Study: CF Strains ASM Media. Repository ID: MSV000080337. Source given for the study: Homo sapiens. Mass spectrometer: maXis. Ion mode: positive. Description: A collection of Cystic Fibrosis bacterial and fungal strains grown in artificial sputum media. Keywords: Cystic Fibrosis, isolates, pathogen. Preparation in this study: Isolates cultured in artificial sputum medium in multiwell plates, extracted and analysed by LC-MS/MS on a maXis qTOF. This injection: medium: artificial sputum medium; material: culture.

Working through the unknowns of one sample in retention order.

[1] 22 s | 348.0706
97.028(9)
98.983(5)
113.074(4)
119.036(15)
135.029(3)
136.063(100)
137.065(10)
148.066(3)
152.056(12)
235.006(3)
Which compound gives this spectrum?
Likely adenosine 5'-monophosphate, Nc1ncnc2c1ncn2C1OC(COP(=O)(O)O)C(O)C1O (C10H14N5O7P, [M+H]+). Class: Purine nucleotides.
Ranked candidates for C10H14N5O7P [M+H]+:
adenosine 5'-monophosphate, Nc1ncnc2c1ncn2C1OC(COP(=O)(O)O)C(O)C1O, p=76%
2'-Adenylic acid, Nc1ncnc2c1ncn2C1OC(CO)C(O)C1OP(=O)(O)O, p=5%
3'-AMP, Nc1ncnc2c1ncn2C1OC(CO)C(OP(=O)(O)O)C1O, p=4%
7-(5-O-phosphono-ribofuranosyl)-7H-purin-2-amine, N=c1nc2ncn(C3OC(COP(=O)(O)O)C(O)C3O)c2c[nH]1, p=3%
other, p=12%

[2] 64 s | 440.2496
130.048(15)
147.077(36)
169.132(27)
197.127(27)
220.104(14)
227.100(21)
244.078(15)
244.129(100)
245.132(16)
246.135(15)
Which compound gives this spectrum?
Not annotated.

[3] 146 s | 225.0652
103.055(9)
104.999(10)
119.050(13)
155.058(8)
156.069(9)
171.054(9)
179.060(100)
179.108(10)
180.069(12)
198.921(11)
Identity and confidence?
Neutral losses: CH2O2 to 179.060. Tentatively phenazine-1-carboxylic acid, O=C(O)c1cccc2nc3ccccc3nc12 (C13H8N2O2, [M+H]+).
Ranked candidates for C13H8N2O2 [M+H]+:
phenazine-1-carboxylic acid, O=C(O)c1cccc2nc3ccccc3nc12, p=61%
other, p=39%

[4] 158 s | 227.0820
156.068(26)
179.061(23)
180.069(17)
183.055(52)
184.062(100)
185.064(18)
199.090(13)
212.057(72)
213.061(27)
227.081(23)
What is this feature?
Assigned ions: 183.055 C11H7N2O+, 179.061 C12H7N2+. Ion C13H11N2O2+, likely [M+H]+ of C13H10N2O2; structure open.
Ranked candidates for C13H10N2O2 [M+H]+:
6-Methoxyphenazin-1-ol, COc1cccc2nc3c(O)cccc3nc12, p=13%
COc1cccc2nc3ccc(O)cc3nc12 (in silico), p=3%
COc1cccc2nc3ccc(=O)cc-3[nH]c12 (in silico), p=3%
other, p=81%

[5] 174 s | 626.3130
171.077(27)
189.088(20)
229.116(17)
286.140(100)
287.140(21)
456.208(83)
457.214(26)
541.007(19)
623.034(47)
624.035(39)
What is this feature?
Tentative composition C27H44N7O10+. The call may need more than this one scan.
Ranked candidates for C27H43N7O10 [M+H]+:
CC(C)C(N)C(=O)NCC(=O)N1CCCC1C(=O)N1CC(O)CC1C(=O)NCC(=O)N1CCCC1C(=O)NC(CO)C(=O)O (in silico), p=10%
other, p=90%

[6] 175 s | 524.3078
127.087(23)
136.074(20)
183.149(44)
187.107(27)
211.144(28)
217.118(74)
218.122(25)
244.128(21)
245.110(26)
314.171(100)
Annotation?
No confident match or formula.

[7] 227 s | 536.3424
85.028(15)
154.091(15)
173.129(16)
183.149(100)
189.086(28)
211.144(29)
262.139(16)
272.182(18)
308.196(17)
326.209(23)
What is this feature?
Small ions: 85.028 C4H5O2+.

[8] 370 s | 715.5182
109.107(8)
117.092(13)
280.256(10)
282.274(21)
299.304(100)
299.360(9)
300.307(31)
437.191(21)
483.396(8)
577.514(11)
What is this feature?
Small ions: 117.092 C6H13O2+.

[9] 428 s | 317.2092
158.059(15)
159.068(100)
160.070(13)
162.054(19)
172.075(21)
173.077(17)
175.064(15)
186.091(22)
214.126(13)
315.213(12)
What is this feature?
Unknown.

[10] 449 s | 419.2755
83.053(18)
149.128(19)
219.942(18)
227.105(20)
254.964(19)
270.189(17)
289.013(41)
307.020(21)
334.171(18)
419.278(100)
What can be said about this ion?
Small ions: 149.128 C6H17N2O2+.

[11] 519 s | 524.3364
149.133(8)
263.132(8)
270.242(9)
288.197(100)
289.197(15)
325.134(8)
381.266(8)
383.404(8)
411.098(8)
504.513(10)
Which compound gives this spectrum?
Small ions: 149.133 C11H17+.

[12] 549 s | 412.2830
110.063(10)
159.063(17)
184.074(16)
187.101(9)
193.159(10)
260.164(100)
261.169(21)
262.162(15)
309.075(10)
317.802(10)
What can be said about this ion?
Tentative composition C26H38NO3+. This scan alone may not settle the call.

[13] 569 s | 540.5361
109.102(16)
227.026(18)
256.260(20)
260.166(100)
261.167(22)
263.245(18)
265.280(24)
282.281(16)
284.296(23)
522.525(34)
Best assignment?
Neutral losses: H2O to 522.525. Tentative composition C34H70NO3+. Some main peaks are unassigned, so the spectrum may be mixed.

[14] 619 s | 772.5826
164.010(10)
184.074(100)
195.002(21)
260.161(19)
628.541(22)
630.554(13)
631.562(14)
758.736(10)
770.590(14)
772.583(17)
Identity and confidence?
Neutral losses: C2H8NO4P to 631.562. Tentative composition C43H83NO8P+. Class: Glycerophospholipids.

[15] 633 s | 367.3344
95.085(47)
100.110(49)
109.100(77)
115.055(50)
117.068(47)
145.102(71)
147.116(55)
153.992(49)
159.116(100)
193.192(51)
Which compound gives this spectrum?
Tentative composition C27H43+. This scan alone may not settle the call. Some main peaks are unassigned, so the spectrum may be mixed.
